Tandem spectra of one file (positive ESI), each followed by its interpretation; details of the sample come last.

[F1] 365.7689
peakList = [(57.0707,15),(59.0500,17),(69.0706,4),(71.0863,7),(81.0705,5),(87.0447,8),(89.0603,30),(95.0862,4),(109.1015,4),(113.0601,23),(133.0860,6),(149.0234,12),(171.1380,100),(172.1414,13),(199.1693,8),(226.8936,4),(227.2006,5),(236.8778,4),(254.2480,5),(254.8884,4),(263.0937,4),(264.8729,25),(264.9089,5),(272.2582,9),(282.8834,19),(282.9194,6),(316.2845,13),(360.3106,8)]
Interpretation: Fragments with one fitting formula: 113.0601 C6H9O2+, 89.0603 C4H9O2+, 87.0447 C4H7O2+, 71.0863 C5H11+, 59.0500 C3H7O+. Possible markers: 89.0603 (polyethylene glycol unit). No formula scored well. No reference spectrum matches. It comes off at 1280 s.

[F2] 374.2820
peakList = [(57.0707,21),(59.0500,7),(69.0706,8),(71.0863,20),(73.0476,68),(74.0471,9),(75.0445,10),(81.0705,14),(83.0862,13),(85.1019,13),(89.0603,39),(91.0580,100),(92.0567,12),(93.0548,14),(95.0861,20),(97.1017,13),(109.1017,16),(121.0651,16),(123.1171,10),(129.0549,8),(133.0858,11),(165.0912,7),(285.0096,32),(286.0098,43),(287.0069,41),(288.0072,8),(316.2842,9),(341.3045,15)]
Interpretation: Fragments with one fitting formula: 129.0549 C6H9O3+, 123.1171 C9H15+, 121.0651 C8H9O+, 109.1017 C8H13+, 97.1017 C7H13+, 95.0861 C7H11+, 93.0548 C3H9O3+, 89.0603 C4H9O2+, 85.1019 C6H13+, 83.0862 C6H11+, 81.0705 C6H9+, 75.0445 C3H7O2+, 71.0863 C5H11+, 69.0706 C5H9+, 59.0500 C3H7O+. Possible markers: 89.0603 (polyethylene glycol unit). No formula scored well. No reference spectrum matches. It comes off at 1281 s.

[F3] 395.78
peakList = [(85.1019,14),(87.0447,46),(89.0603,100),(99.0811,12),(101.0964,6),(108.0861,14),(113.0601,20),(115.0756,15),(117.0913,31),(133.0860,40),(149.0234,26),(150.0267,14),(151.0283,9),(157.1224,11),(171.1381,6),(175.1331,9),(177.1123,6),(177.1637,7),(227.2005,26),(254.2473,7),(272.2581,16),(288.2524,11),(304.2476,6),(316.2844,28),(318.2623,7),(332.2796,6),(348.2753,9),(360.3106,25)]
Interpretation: Fragments with one fitting formula: 117.0913 C6H13O2+, 115.0756 C6H11O2+, 113.0601 C6H9O2+, 101.0964 C6H13O+, 99.0811 C6H11O+, 89.0603 C4H9O2+, 87.0447 C4H7O2+, 85.1019 C6H13+. Possible markers: 89.0603 (polyethylene glycol unit). No formula scored well. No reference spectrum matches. It comes off at 1281 s.

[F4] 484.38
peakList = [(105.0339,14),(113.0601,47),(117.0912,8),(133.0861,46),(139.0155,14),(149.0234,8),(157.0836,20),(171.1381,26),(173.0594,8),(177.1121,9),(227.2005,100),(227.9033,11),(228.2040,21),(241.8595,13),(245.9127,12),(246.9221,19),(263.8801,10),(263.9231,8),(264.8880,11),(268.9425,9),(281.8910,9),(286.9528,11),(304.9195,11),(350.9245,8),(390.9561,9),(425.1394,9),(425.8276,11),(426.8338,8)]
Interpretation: Fragments with one fitting formula: 117.0912 C6H13O2+, 113.0601 C6H9O2+. No formula scored well. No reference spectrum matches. It comes off at 1282 s.

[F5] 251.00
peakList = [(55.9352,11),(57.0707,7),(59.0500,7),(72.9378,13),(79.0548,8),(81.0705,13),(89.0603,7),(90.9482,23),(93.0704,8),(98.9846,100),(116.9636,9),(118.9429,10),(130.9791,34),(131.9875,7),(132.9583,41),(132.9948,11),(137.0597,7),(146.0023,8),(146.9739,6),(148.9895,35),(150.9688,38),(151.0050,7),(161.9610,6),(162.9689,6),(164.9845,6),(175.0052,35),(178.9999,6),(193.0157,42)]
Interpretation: No formula scored well. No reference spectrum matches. It comes off at 1282 s.

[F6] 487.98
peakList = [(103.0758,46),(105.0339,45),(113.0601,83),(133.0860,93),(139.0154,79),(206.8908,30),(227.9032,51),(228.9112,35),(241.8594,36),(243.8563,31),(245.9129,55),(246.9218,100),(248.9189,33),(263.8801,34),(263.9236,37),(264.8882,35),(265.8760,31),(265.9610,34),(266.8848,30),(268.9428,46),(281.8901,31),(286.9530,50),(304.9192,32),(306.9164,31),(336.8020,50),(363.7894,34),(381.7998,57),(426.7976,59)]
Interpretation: Reads as inorganic or metal-containing ion. It comes off at 1282 s.

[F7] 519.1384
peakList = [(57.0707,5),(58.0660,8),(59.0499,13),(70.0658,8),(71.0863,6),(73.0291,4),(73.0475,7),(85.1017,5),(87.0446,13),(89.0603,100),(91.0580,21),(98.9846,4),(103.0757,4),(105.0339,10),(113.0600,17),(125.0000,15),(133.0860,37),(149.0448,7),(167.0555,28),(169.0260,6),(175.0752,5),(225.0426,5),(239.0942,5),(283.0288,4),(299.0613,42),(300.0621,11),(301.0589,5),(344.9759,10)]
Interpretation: Reads as metal adduct ion. It comes off at 1283 s.

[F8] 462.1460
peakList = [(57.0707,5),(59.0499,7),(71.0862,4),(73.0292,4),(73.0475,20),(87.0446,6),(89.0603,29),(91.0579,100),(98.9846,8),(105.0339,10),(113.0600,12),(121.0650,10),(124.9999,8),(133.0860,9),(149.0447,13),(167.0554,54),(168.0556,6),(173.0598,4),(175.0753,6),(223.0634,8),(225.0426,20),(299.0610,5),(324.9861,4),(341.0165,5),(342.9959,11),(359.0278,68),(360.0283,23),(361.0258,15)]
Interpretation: Reads as siloxane background ion. It comes off at 1284 s.

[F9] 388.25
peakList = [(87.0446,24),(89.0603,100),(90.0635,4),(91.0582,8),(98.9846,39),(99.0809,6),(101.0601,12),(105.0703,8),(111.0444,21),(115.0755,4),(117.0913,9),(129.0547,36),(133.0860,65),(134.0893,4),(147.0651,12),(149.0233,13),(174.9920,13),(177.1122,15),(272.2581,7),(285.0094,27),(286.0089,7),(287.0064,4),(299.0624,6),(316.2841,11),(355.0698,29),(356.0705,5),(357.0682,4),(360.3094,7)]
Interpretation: Likely magnesium adduct ion: MgC14H37N4O5Na+. It comes off at 1284 s.

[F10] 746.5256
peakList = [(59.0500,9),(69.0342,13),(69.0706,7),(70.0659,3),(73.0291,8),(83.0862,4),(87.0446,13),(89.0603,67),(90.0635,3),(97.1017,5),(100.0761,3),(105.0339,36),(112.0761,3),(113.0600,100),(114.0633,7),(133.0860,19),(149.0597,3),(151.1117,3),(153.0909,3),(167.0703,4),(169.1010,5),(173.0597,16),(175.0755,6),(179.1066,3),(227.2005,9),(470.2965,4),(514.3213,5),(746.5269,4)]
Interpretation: Fragments with one fitting formula: 113.0600 C6H9O2+, 97.1017 C7H13+, 89.0603 C4H9O2+, 87.0446 C4H7O2+, 73.0291 C3H5O2+, 69.0706 C5H9+, 69.0342 C4H5O+, 59.0500 C3H7O+. Possible markers: 89.0603 (polyethylene glycol unit). No formula scored well. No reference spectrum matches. It comes off at 1284 s.

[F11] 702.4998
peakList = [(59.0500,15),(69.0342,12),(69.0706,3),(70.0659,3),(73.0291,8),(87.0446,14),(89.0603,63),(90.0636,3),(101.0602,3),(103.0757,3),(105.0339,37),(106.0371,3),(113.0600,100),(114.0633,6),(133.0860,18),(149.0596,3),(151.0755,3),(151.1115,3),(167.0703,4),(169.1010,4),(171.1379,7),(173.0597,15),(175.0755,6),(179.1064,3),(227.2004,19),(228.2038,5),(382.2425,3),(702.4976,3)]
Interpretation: Fragments with one fitting formula: 113.0600 C6H9O2+, 89.0603 C4H9O2+, 87.0446 C4H7O2+, 73.0291 C3H5O2+, 69.0342 C4H5O+, 59.0500 C3H7O+. Possible markers: 89.0603 (polyethylene glycol unit). No formula scored well. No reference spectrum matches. It comes off at 1285 s.

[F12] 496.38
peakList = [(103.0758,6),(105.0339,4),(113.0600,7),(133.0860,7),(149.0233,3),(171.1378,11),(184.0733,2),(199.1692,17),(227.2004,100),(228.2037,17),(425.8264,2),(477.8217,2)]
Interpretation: Fragments with one fitting formula: 113.0600 C6H9O2+, 103.0758 C5H11O2+. No formula scored well. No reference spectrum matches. It comes off at 1286 s.

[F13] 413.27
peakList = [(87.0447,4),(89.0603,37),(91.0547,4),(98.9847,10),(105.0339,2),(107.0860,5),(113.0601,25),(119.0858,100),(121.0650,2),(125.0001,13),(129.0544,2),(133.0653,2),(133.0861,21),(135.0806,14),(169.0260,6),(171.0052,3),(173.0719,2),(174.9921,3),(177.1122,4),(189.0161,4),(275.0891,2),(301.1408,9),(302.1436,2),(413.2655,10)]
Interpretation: Fragments with one fitting formula: 119.0858 C9H11+, 113.0601 C6H9O2+, 89.0603 C4H9O2+. Possible markers: 89.0603 (polyethylene glycol unit). No formula scored well. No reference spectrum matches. It comes off at 1288 s.

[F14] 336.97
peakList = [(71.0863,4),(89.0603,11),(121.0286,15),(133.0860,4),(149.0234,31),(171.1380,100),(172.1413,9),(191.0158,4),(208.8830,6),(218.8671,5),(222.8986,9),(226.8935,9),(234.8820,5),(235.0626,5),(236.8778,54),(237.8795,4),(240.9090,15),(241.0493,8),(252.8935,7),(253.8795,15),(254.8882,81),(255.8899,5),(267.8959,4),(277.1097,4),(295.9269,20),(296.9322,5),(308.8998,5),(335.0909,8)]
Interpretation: Fragments with one fitting formula: 121.0286 C7H5O2+, 89.0603 C4H9O2+. No formula scored well. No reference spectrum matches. It comes off at 1288 s.

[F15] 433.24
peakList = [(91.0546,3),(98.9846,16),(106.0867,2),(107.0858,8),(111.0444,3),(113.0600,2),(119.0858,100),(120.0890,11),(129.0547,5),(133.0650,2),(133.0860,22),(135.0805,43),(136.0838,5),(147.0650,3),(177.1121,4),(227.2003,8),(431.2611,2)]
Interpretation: Fragments with one fitting formula: 119.0858 C9H11+, 107.0858 C8H11+. No formula scored well. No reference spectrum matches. It comes off at 1289 s.

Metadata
Source: Theonella swinhoei
Mass spectrometer: Q Exactive
Study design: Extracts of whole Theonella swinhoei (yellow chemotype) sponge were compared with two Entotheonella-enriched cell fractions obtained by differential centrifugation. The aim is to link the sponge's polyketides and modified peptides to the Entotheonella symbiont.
Sample: strain: yellow chemotype; material: whole sponge
Project: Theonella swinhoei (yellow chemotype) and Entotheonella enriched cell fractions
